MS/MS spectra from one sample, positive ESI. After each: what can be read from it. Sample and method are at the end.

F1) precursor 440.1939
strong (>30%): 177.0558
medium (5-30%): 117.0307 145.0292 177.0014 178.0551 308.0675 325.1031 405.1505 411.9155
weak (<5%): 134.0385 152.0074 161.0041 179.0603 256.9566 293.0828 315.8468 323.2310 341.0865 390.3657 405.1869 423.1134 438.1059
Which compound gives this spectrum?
Best ion formula, uncertain: C21H30NO9+. This scan alone may not settle the call. Eluted at 4.1 min.

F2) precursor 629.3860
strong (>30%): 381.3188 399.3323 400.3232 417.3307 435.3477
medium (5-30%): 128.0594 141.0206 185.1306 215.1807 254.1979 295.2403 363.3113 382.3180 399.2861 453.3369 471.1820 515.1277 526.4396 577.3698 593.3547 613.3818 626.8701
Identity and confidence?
Best ion formula, uncertain: C33H57O11+. This scan alone may not settle the call. Eluted at 4.2 min.

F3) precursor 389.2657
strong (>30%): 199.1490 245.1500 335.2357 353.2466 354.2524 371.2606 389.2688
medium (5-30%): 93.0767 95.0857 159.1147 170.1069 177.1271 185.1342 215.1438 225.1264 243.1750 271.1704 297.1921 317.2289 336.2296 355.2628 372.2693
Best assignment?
Losses from the precursor: 2 H2O to 353.2466, 3 H2O to 335.2357. The ion is C24H37O4+. This scan alone may not settle the call. Eluted at 4.2 min.
Structure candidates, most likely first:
  3,12-Diketocholanic acid, CC(CCC(=O)O)C1CCC2C3CCC4CC(=O)CCC4(C)C3CC(=O)C12C as [M+H]+, p=15%
  7-Ketodeoxycholic acid, CC(CCC(=O)O)C1CCC2C3C(=O)CC4CC(O)CCC4(C)C3CC(O)C12C as [M+H-H2O]+, p=4%
  not listed, p=81%

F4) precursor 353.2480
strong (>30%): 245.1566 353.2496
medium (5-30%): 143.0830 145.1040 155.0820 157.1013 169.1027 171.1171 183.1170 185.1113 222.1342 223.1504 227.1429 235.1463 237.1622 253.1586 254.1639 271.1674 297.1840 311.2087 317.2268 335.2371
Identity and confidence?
Losses from the precursor: H2O to 335.2371, 2 H2O to 317.2268, C4H8 to 297.1840. Best ion formula, uncertain: C24H33O2+. Possibly formed in the source. Eluted at 4.2 min.

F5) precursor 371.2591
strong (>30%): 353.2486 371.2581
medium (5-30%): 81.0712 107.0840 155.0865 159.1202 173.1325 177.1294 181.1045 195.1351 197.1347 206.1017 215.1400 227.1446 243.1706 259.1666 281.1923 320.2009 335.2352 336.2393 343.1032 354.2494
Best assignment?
Losses from the precursor: H2O to 353.2486. The ion is C24H35O3+. Possibly formed in the source. Eluted at 4.2 min.

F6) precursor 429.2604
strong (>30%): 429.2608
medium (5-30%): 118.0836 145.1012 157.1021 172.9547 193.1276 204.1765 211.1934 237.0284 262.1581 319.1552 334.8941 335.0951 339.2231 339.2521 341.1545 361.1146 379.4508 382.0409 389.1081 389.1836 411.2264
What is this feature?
Best ion formula, uncertain: C24H38NaO5+. This scan alone may not settle the call. Eluted at 4.2 min.

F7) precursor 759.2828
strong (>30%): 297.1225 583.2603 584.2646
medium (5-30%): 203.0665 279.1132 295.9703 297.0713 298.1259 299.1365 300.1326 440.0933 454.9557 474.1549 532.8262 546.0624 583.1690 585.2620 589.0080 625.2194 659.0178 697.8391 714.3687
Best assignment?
Likely formula C39H42N4O12 ([M+H]+, ion C39H43N4O12+). This scan alone may not settle the call. Eluted at 4.3 min.

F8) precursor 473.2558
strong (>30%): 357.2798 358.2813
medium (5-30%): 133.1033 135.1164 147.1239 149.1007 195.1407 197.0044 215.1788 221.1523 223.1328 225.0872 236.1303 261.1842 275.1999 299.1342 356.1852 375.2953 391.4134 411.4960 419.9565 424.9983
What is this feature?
Likely formula C24H40O7S ([M+H]+, ion C24H41O7S+). Class: Steroids and steroid derivatives. Eluted at 4.4 min.
Structure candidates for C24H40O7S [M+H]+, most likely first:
  Ursodeoxycholic acid 3-sulfate, CC(CCC(=O)O)C1CCC2C3C(O)CC4CC(OS(=O)(=O)O)CCC4(C)C3CCC12C, p=7%
  Chenodeoxycholic acid sulfate, CC(CCC(=O)O)C1CCC2C3C(OS(=O)(=O)O)CC4CC(O)CCC4(C)C3CCC12C, p=4%
  not listed, p=89%

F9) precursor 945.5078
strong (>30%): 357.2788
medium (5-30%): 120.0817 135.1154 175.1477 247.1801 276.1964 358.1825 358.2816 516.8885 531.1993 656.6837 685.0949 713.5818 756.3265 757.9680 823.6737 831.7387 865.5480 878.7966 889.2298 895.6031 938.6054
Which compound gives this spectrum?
The ion is C48H81O14S2+. This scan alone may not settle the call. Eluted at 4.4 min.

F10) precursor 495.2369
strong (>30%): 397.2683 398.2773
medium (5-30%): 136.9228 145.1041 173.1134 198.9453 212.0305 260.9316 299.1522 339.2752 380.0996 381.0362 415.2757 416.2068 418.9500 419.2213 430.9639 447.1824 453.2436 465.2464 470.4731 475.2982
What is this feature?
Best ion formula, uncertain: C24H40NaO7S+. Eluted at 4.4 min.
Structure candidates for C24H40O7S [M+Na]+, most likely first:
  Ursodeoxycholic acid 3-sulfate, CC(CCC(=O)O)C1CCC2C3C(O)CC4CC(OS(=O)(=O)O)CCC4(C)C3CCC12C, p=14%
  CC(CCC(=O)O)C1CCC2C3CCC4CC(OS(=O)(=O)O)CCC4(C)C3CC(O)C12C, p=10%
  Chenodeoxycholic acid sulfate, CC(CCC(=O)O)C1CCC2C3C(OS(=O)(=O)O)CC4CC(O)CCC4(C)C3CCC12C, p=3%
  not listed, p=73%

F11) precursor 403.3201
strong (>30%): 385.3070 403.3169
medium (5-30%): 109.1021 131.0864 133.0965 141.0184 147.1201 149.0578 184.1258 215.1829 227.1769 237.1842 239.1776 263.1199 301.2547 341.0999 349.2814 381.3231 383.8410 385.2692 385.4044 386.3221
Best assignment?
Best ion formula, uncertain: C26H43O3+. Eluted at 4.4 min.

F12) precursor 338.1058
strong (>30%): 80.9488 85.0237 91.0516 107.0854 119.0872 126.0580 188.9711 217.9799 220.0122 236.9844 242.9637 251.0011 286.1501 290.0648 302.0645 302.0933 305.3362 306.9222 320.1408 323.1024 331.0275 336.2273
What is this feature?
Fragments with one fitting formula: 107.0854 C8H11+. Eluted at 4.5 min.

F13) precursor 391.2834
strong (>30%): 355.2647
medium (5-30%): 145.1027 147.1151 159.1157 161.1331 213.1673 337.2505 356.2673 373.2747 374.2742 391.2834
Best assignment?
Losses from the precursor: H2O to 373.2747. [M+H-H2O]+ of C24H40O5; probably cholic acid, CC(CCC(=O)O)C1CCC2C3C(O)CC4CC(O)CCC4(C)C3CC(O)C12C or a near isomer. Class: Steroids and steroid derivatives. Eluted at 4.5 min.
Structure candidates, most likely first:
  cholic acid, CC(CCC(=O)O)C1CCC2C3C(O)CC4CC(O)CCC4(C)C3CC(O)C12C as [M+H-H2O]+, p=36%
  CC(CCC(=O)O)C1CCC2C3CCC4CC(O)CCC4(C)C34OC4CC12C as [M+H]+, p=4%
  3beta-Hydroxy-11-oxo-5beta-cholan-24-oic Acid, CC(CCC(=O)O)C1CCC2C3CCC4CC(O)CCC4(C)C3C(=O)CC12C as [M+H]+, p=4%
  CC(CCC(=O)O)C1CCC2C3C(O)CC4CC(O)CCC4(C)C3C(O)CC12C as [M+H-H2O]+, p=4%
  3alpha,12alpha,15alpha-Trihydroxy-5beta-cholan-24-oic Acid, CC(CCC(=O)O)C1CC(O)C2C3CCC4CC(O)CCC4(C)C3CC(O)C12C as [M+H-H2O]+, p=4%
  not listed, p=48%

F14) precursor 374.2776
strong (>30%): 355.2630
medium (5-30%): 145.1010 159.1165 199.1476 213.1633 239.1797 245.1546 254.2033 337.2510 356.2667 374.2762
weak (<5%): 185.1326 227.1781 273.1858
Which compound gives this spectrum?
Fragments with one fitting formula: 145.1010 C11H13+. Ranked ion formulas (unconfirmed): C22H36N3O2+ (87% of fragment height). Eluted at 4.5 min.

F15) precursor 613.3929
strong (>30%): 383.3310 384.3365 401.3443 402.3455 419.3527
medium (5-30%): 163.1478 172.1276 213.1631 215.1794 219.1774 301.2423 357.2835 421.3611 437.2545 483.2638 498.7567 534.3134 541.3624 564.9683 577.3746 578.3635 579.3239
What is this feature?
Losses from the precursor: 2 H2O to 577.3746. Best ion formula, uncertain: C33H57O10+. Class: Steroids and steroid derivatives. Eluted at 4.6 min.

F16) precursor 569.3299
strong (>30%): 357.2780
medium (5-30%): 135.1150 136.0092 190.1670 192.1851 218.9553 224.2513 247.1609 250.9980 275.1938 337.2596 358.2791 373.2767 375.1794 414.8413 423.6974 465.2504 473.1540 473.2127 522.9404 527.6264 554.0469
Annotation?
Best ion formula, uncertain: C30H49O10+. Eluted at 4.6 min.

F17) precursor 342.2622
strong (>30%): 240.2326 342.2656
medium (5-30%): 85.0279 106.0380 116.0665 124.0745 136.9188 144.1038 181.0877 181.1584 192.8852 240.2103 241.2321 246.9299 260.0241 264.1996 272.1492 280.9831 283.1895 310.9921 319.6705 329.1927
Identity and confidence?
Losses from the precursor: C3H9N to 283.1895. Best ion formula, uncertain: C19H36NO4+. This scan alone may not settle the call. Eluted at 4.6 min.

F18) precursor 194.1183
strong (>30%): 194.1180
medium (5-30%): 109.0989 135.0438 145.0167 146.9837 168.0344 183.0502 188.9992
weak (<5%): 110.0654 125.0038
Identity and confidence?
Losses from the precursor: C3H9N to 135.0438. Best ion formula, uncertain: C11H16NO2+. Eluted at 4.7 min.

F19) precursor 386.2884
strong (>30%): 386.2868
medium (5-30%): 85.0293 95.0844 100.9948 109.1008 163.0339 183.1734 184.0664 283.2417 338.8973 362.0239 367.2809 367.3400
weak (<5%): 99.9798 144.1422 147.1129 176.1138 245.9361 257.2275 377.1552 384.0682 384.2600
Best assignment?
The ion is C21H40NO5+. This scan alone may not settle the call. Eluted at 4.7 min.

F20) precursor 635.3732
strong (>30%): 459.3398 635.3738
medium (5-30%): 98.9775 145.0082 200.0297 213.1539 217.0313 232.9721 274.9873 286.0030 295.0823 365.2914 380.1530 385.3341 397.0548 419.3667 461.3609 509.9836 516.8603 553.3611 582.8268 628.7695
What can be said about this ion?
Losses from the precursor: C6H8O6 to 459.3398. Best ion formula, uncertain: C33H56NaO10+. This scan alone may not settle the call. Eluted at 4.8 min.

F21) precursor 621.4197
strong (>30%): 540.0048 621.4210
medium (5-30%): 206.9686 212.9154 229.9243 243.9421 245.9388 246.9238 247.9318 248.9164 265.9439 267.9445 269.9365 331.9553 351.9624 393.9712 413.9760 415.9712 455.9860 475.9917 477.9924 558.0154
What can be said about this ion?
The ion is C30H62NaO11+. This ion alone may not settle the call. Some main peaks are unassigned, so the spectrum may be mixed. Eluted at 4.8 min.

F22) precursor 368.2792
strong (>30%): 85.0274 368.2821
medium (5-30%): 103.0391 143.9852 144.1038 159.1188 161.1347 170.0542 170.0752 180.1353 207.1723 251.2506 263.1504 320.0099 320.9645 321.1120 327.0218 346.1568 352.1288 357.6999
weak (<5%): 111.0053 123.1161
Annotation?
The ion is C21H38NO4+. Eluted at 4.9 min.

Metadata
Source: Homo sapiens
Instrument: impact
Sample metadata: clinical group: healthy; extract: ethanol-water (9:1); material: feces; method: C18 reverse phase, ESI positive, Maxis Impact HD; time: day 0
Dataset: Malawi Legume Study
